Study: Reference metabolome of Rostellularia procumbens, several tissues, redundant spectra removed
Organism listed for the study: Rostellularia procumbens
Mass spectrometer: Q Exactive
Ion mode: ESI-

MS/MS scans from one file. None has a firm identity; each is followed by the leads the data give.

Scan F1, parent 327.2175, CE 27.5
327.2178;100[C18H31O5- (precursor)] 309.2066;36[C18H29O4- loss of H2O] 291.1976;13[C18H27O3- loss of 2 H2O] 209.1185;8[C12H17O3-] 197.1183;37[C11H17O3-] 185.1183;39[C10H17O3-] 171.1028;24[C9H15O3-] 155.1079;27[C9H15O2-] 141.0920;13[C8H13O2-] 129.0922;27[C7H13O2-]
Assignment: Tentatively the lipid FA 18:2;O3 (C18H32O5, [M-H]-).

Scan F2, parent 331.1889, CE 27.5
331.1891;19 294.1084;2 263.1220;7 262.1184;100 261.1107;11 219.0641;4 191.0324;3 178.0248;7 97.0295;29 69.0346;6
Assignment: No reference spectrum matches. No confident formula. Fragments with one fitting formula: 97.0295 C5H5O2-, 69.0346 C4H5O-.

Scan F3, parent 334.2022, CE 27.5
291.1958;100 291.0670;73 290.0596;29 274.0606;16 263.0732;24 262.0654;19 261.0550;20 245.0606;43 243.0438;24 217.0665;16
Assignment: Best ion formula, uncertain: C19H28NO4-. Some main peaks are unassigned, so the spectrum may be mixed.

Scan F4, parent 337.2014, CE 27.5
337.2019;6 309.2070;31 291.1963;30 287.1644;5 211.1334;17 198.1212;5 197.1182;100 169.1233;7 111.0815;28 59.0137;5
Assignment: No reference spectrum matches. Tentative formulas, best first: C19H29O5- (61% of fragment height). If C19H29O5-: fragments: 309.2070 C18H29O4-, 291.1963 C18H27O3-, 211.1334 C12H19O3-, 197.1182 C11H17O3-, 169.1233 C10H17O2-, 111.0815 C7H11O-, 59.0137 C2H3O2-. Losses from the precursor: CO to 309.2070, CH2O2 to 291.1963.

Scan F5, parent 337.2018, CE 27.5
337.2021;100[C19H29O5- (precursor)] 319.1907;16 301.1802;9 261.1854;4[C17H25O2- loss of C2H4O3] 259.1699;9[C17H23O2- loss of C2H6O3] 257.1908;8[C18H25O- loss of CH4O4] 177.1285;5[C12H17O-] 81.0345;4[C5H5O-] 75.0087;4[C2H3O3-] 73.0295;8[C3H5O2-]
Assignment: The ion is C19H29O5-.

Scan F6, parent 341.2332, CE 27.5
341.2328;100[C19H33O5- (precursor)] 243.1600;10[C13H23O4- loss of C6H10O] 225.1494;23[C13H21O3-] 223.1704;3[C14H23O2-] 211.1329;5 193.1232;14[C12H17O2-] 171.1028;11[C9H15O3-] 97.0659;13[C6H9O-] 69.0345;2[C4H5O-] 59.0137;4[C2H3O2-]
Assignment: Tentatively the lipid FA 18:2;O3 methyl ester (C19H34O5, [M-H]-).

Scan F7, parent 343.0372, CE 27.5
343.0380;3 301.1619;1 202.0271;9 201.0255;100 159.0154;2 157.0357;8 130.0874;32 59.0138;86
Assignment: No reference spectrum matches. Tentative formulas, best first: C10H16ClN2O7S- (97% of fragment height). Fragments with one fitting formula: 130.0874 C6H12NO2-, 59.0138 C2H3O2-.

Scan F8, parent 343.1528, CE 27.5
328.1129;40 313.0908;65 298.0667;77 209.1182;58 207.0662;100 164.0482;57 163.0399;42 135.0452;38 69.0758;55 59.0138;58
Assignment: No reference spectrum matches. No confident formula. Fragments with one fitting formula: 59.0138 C2H3O2-.

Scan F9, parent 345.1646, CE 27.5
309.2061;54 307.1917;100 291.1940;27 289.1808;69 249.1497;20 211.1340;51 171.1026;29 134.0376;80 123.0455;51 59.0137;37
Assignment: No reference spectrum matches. No confident formula. Fragments with one fitting formula: 171.1026 C9H15O3-, 123.0455 C7H7O2-, 59.0137 C2H3O2-.

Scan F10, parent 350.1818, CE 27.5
331.8575;23 326.9763;27 307.1786;29 193.0499;35 173.0089;44[C6H5O6-] 111.0087;100[C5H3O3-] 96.9602;29 88.8868;25 61.9883;38 59.0137;63[C2H3O2-]
Assignment: Best ion formula, uncertain: C15H28NO8-.

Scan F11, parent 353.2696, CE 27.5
353.2679;20[C21H37O4- (precursor)] 312.2624;9 311.2591;75[C19H35O3- loss of C2H2O] 279.2329;5[C18H31O2- loss of C3H6O2] 256.1992;10 255.1965;100[C15H27O3- loss of C6H10O] 195.1747;2 122.9753;2 96.9601;38 79.9575;5
Assignment: Ion C21H37O4-, likely [M-H]- of C21H38O4; structure open.

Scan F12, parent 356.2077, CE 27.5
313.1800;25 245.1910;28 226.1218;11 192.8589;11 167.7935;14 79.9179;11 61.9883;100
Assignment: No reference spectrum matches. Tentative formulas, best first: C18H30NO6- (55% of fragment height).

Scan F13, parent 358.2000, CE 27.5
358.1993;28[C17H24N7O2- (precursor)] 316.1965;8 315.1941;100[C16H23N6O- loss of HNCO] 162.6466;5 71.5958;4 60.4627;5
Assignment: Best ion formula, uncertain: C17H24N7O2-.

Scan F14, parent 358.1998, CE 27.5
358.1993;5[C17H24N7O2- (precursor)] 316.1972;10 315.1941;100[C16H23N6O- loss of HNCO] 313.1780;2 293.2123;1 272.1383;3 247.2073;2 217.1210;4 121.0657;3 69.0756;7
Assignment: Best ion formula, uncertain: C17H24N7O2-.

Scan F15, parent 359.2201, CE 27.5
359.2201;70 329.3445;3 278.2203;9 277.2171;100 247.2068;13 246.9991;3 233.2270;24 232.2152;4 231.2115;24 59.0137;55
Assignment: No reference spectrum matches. No confident formula. Fragments with one fitting formula: 59.0137 C2H3O2-.
